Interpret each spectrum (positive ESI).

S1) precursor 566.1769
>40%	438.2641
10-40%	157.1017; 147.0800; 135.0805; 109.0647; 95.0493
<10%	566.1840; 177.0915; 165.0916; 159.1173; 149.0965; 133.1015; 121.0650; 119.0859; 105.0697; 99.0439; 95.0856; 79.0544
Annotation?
Small ions: 165.0916 C10H13O2+, 159.1173 C12H15+, 157.1017 C12H13+, 149.0965 C10H13O+, 135.0805 C9H11O+, 133.1015 C10H13+, 121.0650 C8H9O+, 119.0859 C9H11+, 109.0647 C7H9O+, 105.0697 C8H9+, 99.0439 C5H7O2+, 95.0856 C7H11+, 95.0493 C6H7O+, 79.0544 C6H7+. Elutes at 8.1 min.

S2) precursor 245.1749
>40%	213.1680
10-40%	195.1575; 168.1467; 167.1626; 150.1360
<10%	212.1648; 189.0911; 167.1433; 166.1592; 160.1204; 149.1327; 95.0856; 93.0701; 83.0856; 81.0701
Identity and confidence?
Best ion formula, uncertain: C13H25O4+. Some main peaks are unassigned, so the spectrum may be mixed. Elutes at 8.2 min.

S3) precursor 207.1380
>40%	207.1381 [C13H19O2+ precursor]; 189.0911
10-40%	189.1273 [C13H17O+ (H2O lost)]; 171.1170 [C13H15+ (2 H2O lost)]; 165.0911 [C10H13O2+ (C3H6 lost)]; 151.1119 [C10H15O+ (C3H4O lost)]; 151.0756 [C9H11O2+ (C4H8 lost)]; 149.0965 [C10H13O+ (C3H6O lost)]; 147.1169 [C11H15+ (C2H4O2 lost)]; 147.0805 [C10H11O+ (C3H8O lost)]; 133.1013 [C10H13+ (C3H6O2 lost)]; 123.0805 [C8H11O+ (C5H8O lost)]; 119.0857 [C9H11+ (C4H8O2 lost)]; 107.0857 [C8H11+ (C5H8O2 lost)]; 105.0701 [C8H9+ (C5H10O2 lost)]; 95.0856 [C7H11+ (C6H8O2 lost)]; 93.0700 [C7H9+ (C6H10O2 lost)]
<10%	165.1275 [C11H17O+ (C2H2O lost)]
What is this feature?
The ion is C13H19O2+. Confidence 1.00. Elutes at 8.3 min.

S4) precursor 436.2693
>40%	401.2189; 257.1174; 215.1277 [C11H19O4+]; 111.0442 [C6H7O2+]
10-40%	201.1118 [C10H17O4+]; 187.0966 [C9H15O4+]; 161.0813 [C7H13O4+]; 147.0805 [C10H11O+]; 143.0704 [C7H11O3+]; 129.0547 [C6H9O3+]; 115.0752 [C6H11O2+]; 83.0493 [C5H7O+]
<10%	419.2075; 313.1799; 259.1542 [C13H23O5+ (C11H15NO lost)]; 183.1019 [C10H15O3+]; 155.1064 [C9H15O2+]; 101.0600 [C5H9O2+]
Identity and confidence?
Best ion formula, uncertain: C24H38NO6+. Confidence 0.57. Elutes at 8.4 min.

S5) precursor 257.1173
>40%	257.1175 [C16H17O3+ precursor]; 147.0806 [C10H11O+ (C6H6O2 lost)]; 111.0441 [C6H7O2+ (C10H10O lost)]
10-40%	239.1649; 197.1175; 197.0963 [C14H13O+ (C2H4O2 lost)]; 193.1231; 147.1167; 139.0753 [C8H11O2+ (C8H6O lost)]; 133.1015 [C10H13+ (C6H4O3 lost)]; 121.1013 [C9H13+ (C7H4O3 lost)]; 119.0856 [C9H11+ (C7H6O3 lost)]; 109.1013 [C8H13+ (C8H4O3 lost)]; 109.0648 [C7H9O+ (C9H8O2 lost)]; 107.0856 [C8H11+ (C8H6O3 lost)]; 95.0856 [C7H11+ (C9H6O3 lost)]; 85.0649 [C5H9O+ (C11H8O2 lost)]; 81.0701 [C6H9+ (C10H8O3 lost)]
Which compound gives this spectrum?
Best ion formula, uncertain: C16H17O3+. This spectrum alone may not be enough to confirm it. Confidence 0.70. Elutes at 8.4 min.

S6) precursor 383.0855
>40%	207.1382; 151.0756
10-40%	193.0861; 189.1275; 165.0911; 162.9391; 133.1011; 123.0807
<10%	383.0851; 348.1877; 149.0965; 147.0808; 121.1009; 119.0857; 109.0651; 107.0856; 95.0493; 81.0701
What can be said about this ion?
Small ions: 151.0756 C9H11O2+, 149.0965 C10H13O+, 133.1011 C10H13+, 123.0807 C8H11O+, 121.1009 C9H13+, 119.0857 C9H11+, 109.0651 C7H9O+, 107.0856 C8H11+, 95.0493 C6H7O+, 81.0701 C6H9+. Ranked ion formulas (unconfirmed): C18H24BrO4+ 0.19. Elutes at 8.5 min.

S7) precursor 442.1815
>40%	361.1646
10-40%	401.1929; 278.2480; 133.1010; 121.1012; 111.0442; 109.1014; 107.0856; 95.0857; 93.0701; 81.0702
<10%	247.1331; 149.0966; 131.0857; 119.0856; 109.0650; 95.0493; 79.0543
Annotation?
Small ions: 149.0966 C10H13O+, 133.1010 C10H13+, 131.0857 C10H11+, 121.1012 C9H13+, 119.0856 C9H11+, 111.0442 C6H7O2+, 109.1014 C8H13+, 109.0650 C7H9O+, 107.0856 C8H11+, 95.0857 C7H11+, 95.0493 C6H7O+, 93.0701 C7H9+, 81.0702 C6H9+, 79.0543 C6H7+. Elutes at 8.5 min.

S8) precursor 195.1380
>40%	195.1380 [C12H19O2+ precursor]
10-40%	163.0754; 139.0755 [C8H11O2+ (C4H8 lost)]; 135.0807 [C9H11O+ (C3H8O lost)]; 125.0598 [C7H9O2+ (C5H10 lost)]; 121.1012 [C9H13+ (C3H6O2 lost)]; 121.0648 [C8H9O+ (C4H10O lost)]; 89.0598; 83.0857 [C6H11+ (C6H8O2 lost)]
<10%	177.1270 [C12H17O+ (H2O lost)]; 167.1428 [C11H19O+ (CO lost)]; 159.1172 [C12H15+ (2 H2O lost)]; 153.0911 [C9H13O2+ (C3H6 lost)]; 137.0964 [C9H13O+ (C3H6O lost)]; 135.1165 [C10H15+ (C2H4O2 lost)]; 107.0856 [C8H11+ (C4H8O2 lost)]; 97.0649 [C6H9O+ (C6H10O lost)]; 93.0700 [C7H9+ (C5H10O2 lost)]
Annotation?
C12H19O2+; most likely C12H18O2 as [M+H]+. No structure assigned. Confidence 0.83. Elutes at 8.6 min.

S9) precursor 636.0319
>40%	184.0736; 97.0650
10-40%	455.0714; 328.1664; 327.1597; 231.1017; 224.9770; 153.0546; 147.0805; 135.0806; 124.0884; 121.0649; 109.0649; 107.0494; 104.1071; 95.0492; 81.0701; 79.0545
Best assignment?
Small ions: 153.0546 C8H9O3+, 135.0806 C9H11O+, 121.0649 C8H9O+, 109.0649 C7H9O+, 107.0494 C7H7O+, 104.1071 C5H14NO+, 97.0650 C6H9O+, 95.0492 C6H7O+, 81.0701 C6H9+, 79.0545 C6H7+. Commonly read as 104.1071 (choline), though other structures fit. Elutes at 8.6 min.

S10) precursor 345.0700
>40%	209.0810 [C11H13O4+ (C4H9Br lost)]; 165.0912 [C10H13O2+ (C5H9BrO2 lost)]
10-40%	345.0701 [C15H22BrO4+ precursor]; 265.1437 [C15H21O4+ (HBr lost)]; 247.1332 [C15H19O3+ (H3BrO lost)]; 191.0703; 181.0862 [C10H13O3+ (C5H9BrO lost)]; 167.0705 [C9H11O3+ (C6H11BrO lost)]; 163.0755 [C10H11O2+ (C5H11BrO2 lost)]; 85.0286 [C4H5O2+]
<10%	257.1170; 229.1226 [C15H17O2+ (H5BrO2 lost)]; 137.0963 [C9H13O+]; 135.0806 [C9H11O+]; 133.0649 [C9H9O+]; 123.0805 [C8H11O+]; 119.0855 [C9H11+]; 105.0700 [C8H9+]
Identity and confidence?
Best ion formula, uncertain: C15H22BrO4+. Confidence 0.53. Elutes at 8.8 min.

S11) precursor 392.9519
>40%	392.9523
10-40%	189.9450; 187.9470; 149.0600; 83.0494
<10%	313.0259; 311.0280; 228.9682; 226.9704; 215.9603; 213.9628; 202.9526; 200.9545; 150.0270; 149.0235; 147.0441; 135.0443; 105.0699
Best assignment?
Small ions: 105.0699 C8H9+, 83.0494 C5H7O+. Ranked ion formulas (unconfirmed): C12H12BrCl2N4O2+ 0.16. Elutes at 8.8 min.

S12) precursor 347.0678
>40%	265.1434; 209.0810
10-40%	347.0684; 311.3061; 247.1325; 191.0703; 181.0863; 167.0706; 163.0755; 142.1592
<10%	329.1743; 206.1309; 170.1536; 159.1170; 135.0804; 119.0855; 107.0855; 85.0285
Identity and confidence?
Small ions: 167.0706 C9H11O3+, 142.1592 C9H20N+, 135.0804 C9H11O+, 119.0855 C9H11+, 107.0855 C8H11+, 85.0285 C4H5O2+. Elutes at 8.9 min.

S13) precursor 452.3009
>40%	341.2117 [C22H29O3+ (C3H13NO3 lost)]; 165.1276 [C11H17O+]; 149.0600 [C9H9O2+]
10-40%	161.0963 [C11H13O+]; 149.0966 [C10H13O+]; 145.1014 [C11H13+]; 135.0807 [C9H11O+]; 133.1014 [C10H13+]; 131.0854 [C10H11+]; 121.0647 [C8H9O+]; 119.0858 [C9H11+]; 109.1012 [C8H13+]; 109.0647 [C7H9O+]; 107.0855 [C8H11+]; 95.0855 [C7H11+]; 95.0492 [C6H7O+]; 93.0699 [C7H9+]; 81.0700 [C6H9+]
What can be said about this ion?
Best ion formula, uncertain: C25H42NO6+. Confidence 0.81. Elutes at 8.9 min.

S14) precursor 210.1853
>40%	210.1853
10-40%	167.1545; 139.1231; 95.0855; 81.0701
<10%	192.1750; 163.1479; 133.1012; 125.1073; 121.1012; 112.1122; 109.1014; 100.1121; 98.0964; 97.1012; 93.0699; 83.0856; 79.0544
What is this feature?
Best ion formula, uncertain: C13H24NO+. Elutes at 9.0 min.

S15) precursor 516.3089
>40%	184.0735 [C5H15NO4P+]
10-40%	210.1851 [C13H24NO+]; 86.0965 [C5H12N+]
<10%	404.2289; 139.0157 [C3H8O4P+]; 125.0000 [C2H6O4P+]; 123.0805 [C8H11O+]; 107.0855 [C8H11+]; 95.0856 [C7H11+]
Which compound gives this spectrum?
A weak lead: LPC 18:4, C26H46NO7P, [M+H]+. A better scan would help confirm this. Confidence 0.62. Elutes at 9.2 min.

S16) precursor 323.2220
>40%	179.1432 [C12H19O+ (C7H12O3 lost)]; 155.1068 [C9H15O2+ (C10H16O2 lost)]
10-40%	323.2202 [C19H31O4+ precursor]; 251.1255; 249.1853 [C16H25O2+ (C3H6O2 lost)]; 163.1118 [C11H15O+ (C8H16O3 lost)]; 139.0752 [C8H11O2+ (C11H20O2 lost)]; 133.1014 [C10H13+ (C9H18O4 lost)]; 123.0805 [C8H11O+]; 121.1014 [C9H13+]; 119.0857 [C9H11+]; 113.0961 [C7H13O+]; 107.0856 [C8H11+]; 97.0650 [C6H9O+]; 95.0856 [C7H11+]; 93.0700 [C7H9+]; 81.0702 [C6H9+]; 79.0545 [C6H7+]
What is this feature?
The ion is C19H31O4+. A better scan would help confirm this. Confidence 0.92. Elutes at 9.3 min.

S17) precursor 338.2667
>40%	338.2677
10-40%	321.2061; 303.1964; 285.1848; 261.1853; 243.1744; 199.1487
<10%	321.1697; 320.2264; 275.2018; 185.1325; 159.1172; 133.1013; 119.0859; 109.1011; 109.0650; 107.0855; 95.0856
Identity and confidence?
Best ion formula, uncertain: C18H37NNaO3+. This ion alone may not settle the call. Some main peaks are unassigned, so the spectrum may be mixed. Elutes at 9.4 min.

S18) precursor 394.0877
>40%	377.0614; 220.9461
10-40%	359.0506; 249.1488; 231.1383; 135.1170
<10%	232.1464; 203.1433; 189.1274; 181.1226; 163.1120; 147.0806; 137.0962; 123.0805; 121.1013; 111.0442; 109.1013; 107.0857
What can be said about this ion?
Mass differences fit NH3 to 377.0614, H2O + NH3 to 359.0506. Small ions: 163.1120 C11H15O+, 135.1170 C10H15+, 123.0805 C8H11O+, 121.1013 C9H13+, 111.0442 C6H7O2+. Ranked ion formulas (unconfirmed): C19H21ClNO4S+ 0.26. Elutes at 9.5 min.

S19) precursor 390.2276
>40%	237.1276; 212.1198 [C15H16O+•]; 211.1119 [C15H15O+ (C7H17NO4 lost)]
10-40%	313.1800 [C20H25O3+ (C2H7NO2 lost)]; 295.1692 [C20H23O2+ (C2H9NO3 lost)]; 253.1586 [C18H21O+ (C4H11NO4 lost)]; 213.1285 [C15H17O+ (C7H15NO4 lost)]; 197.0963 [C14H13O+ (C8H19NO4 lost)]; 191.0701 [C11H11O3+ (C11H21NO2 lost)]; 183.1167 [C14H15+]; 163.0759 [C10H11O2+]; 157.1011 [C12H13+]; 149.0962 [C10H13O+]; 147.0805 [C10H11O+]; 135.0805 [C9H11O+]; 121.1011 [C9H13+]; 107.0857 [C8H11+]; 95.0855 [C7H11+]
Annotation?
C22H32NO5+; most likely C22H28O5 as [M+NH4]+. No structure assigned. Confidence 0.93. Elutes at 9.6 min.

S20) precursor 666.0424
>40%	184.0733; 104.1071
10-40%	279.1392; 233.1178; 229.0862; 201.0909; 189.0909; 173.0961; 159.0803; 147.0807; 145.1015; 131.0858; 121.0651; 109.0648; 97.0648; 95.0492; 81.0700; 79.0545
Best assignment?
Ranked ion formulas (unconfirmed): C22H20NO23+ 0.68. Under C22H20NO23+: peaks explained: 229.0862 C14H13O3+, 201.0909 C13H13O2+, 189.0909 C12H13O2+, 173.0961 C12H13O+, 159.0803 C11H11O+, 147.0807 C10H11O+, 145.1015 C11H13+, 131.0858 C10H11+, 121.0651 C8H9O+, 109.0648 C7H9O+, 97.0648 C6H9O+, 95.0492 C6H7O+, 81.0700 C6H9+, 79.0545 C6H7+. Elutes at 9.7 min.

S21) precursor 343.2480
>40%	155.1067 [C9H15O2+ (C10H20O3 lost)]
10-40%	325.2375 [C19H33O4+ (H2O lost)]; 251.2006 [C16H27O2+ (C3H8O3 lost)]; 223.2058 [C15H27O+ (C4H8O4 lost)]; 141.1274 [C9H17O+]; 113.0961 [C7H13O+]; 85.1013 [C6H13+]; 81.0700 [C6H9+]
<10%	233.1902 [C16H25O+ (C3H10O4 lost)]; 139.1118 [C9H15O+]; 135.1168 [C10H15+]; 123.1168 [C9H15+]; 121.1012 [C9H13+]; 109.1012 [C8H13+]; 95.0856 [C7H11+]
Which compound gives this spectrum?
A weak lead: MG 16:2;O, C19H34O5, [M+H]+. Confidence 0.56. Elutes at 9.7 min.

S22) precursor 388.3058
>40%	335.2946; 325.2377 [C19H33O4+ (C2H9NO lost)]; 269.2476 [C17H33O2+ (C4H9NO3 lost)]; 155.1069 [C9H15O2+]; 109.1013 [C8H13+]; 95.0856 [C7H11+]; 81.0701 [C6H9+]
10-40%	352.3210; 317.2850; 223.2057 [C15H27O+ (C6H15NO4 lost)]; 214.1802 [C12H24NO2+ (C9H18O3 lost)]; 161.1327 [C12H17+]; 135.1171 [C10H15+]; 123.1169 [C9H15+]; 121.1012 [C9H13+]; 97.1013 [C7H13+]; 93.0700 [C7H9+]; 83.0857 [C6H11+]
Identity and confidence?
Best ion formula, uncertain: C21H42NO5+. Confidence 0.88. Elutes at 9.7 min.

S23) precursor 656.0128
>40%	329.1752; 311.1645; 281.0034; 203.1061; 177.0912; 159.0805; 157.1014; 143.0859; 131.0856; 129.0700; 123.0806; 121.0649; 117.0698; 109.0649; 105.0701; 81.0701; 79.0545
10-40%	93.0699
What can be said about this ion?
Small ions: 157.1014 C12H13+, 143.0859 C11H11+, 131.0856 C10H11+, 129.0700 C10H9+, 123.0806 C8H11O+, 121.0649 C8H9O+, 117.0698 C9H9+, 109.0649 C7H9O+, 105.0701 C8H9+, 93.0699 C7H9+, 81.0701 C6H9+, 79.0545 C6H7+. Elutes at 9.8 min.

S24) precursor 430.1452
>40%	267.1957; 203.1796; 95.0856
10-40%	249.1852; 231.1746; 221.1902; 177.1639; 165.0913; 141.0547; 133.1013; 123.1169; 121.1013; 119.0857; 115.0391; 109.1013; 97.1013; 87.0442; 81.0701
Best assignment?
Small ions: 165.0913 C10H13O2+, 141.0547 C7H9O3+, 133.1013 C10H13+, 123.1169 C9H15+, 121.1013 C9H13+, 119.0857 C9H11+, 115.0391 C5H7O3+, 109.1013 C8H13+, 97.1013 C7H13+, 95.0856 C7H11+, 87.0442 C4H7O2+, 81.0701 C6H9+. Ranked ion formulas (unconfirmed): C20H29ClNO5S+ 0.08. Elutes at 9.9 min.

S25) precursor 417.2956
>40%	355.2846; 145.0609 [C5H9N2O3+]; 99.0442 [C5H7O2+]
10-40%	399.2876; 312.2539 [C18H34NO3+ (C3H7NO3 lost)]; 239.2375 [C16H31O+ (C5H10N2O5 lost)]; 237.2216 [C16H29O+ (C5H12N2O5 lost)]; 184.1335 [C10H18NO2+]; 121.1011 [C9H13+]; 116.0343 [C4H6NO3+]; 109.1013 [C8H13+]; 106.0500 [C3H8NO3+]; 97.1012 [C7H13+]; 95.0856 [C7H11+]; 85.1012 [C6H13+]; 83.0858 [C6H11+]; 81.0701 [C6H9+]
<10%	381.2774
Annotation?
C21H41N2O6+; most likely C21H40N2O6 as [M+H]+. No structure assigned. Class: Carboxylic acids and derivatives. A better scan would help confirm this. Confidence 0.88. Elutes at 10.0 min.
Chance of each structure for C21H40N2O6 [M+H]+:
CCCCCCCCCCCCCC(O)CC(=O)NCC(=O)NC(CO)C(=O)O (in silico) (0.12)
CC(C)CCCCCCCCCCC(O)CC(=O)NCC(=O)NC(CO)C(=O)O (in silico) (0.05)
none of these (0.83)

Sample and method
Source given for the study: Ocean Environmental Samples
Acquired on: Q Exactive
Study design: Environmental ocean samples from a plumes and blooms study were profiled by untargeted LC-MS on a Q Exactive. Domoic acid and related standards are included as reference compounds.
Method: Q Exactive LC-MS
Title: 220420 PlumesBlooms EnvMetabOrbi
MassIVE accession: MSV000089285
